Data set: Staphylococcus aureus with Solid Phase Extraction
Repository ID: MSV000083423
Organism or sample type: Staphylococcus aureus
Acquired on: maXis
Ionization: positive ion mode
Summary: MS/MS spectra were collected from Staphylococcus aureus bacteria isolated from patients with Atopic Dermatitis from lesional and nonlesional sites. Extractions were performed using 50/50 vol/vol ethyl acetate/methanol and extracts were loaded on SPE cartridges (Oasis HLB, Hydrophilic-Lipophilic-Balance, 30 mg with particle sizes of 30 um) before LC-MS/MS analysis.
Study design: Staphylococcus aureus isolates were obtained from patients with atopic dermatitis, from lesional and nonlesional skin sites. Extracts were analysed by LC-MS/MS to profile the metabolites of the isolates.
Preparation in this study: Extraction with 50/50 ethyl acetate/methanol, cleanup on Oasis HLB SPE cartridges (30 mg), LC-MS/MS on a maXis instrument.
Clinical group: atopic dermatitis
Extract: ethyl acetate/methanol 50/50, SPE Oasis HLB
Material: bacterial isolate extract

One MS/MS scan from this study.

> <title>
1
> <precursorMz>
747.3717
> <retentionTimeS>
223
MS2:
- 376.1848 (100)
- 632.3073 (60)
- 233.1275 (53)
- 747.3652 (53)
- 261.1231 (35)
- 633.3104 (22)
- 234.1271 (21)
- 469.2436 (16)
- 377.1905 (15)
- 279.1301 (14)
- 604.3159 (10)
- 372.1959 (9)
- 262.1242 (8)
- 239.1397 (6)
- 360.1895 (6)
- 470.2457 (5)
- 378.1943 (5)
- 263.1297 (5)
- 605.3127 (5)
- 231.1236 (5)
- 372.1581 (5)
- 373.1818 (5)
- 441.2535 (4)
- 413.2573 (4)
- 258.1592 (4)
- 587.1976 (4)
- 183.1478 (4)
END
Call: Ion C39H51N6O9+, likely [M+H]+ of C39H50N6O9; structure open. This scan alone may not settle the call.
Fragment ions: 183.1478 = C10H19N2O+; 233.1275 = C13H17N2O2+; 234.1271 = C17H16N+; 258.1592 = C15H20N3O+; 261.1231 = C14H17N2O3+; 587.1976 = C32H31N2O9+; 632.3073 = C34H42N5O7+; 747.3652 = C39H51N6O9+ precursor
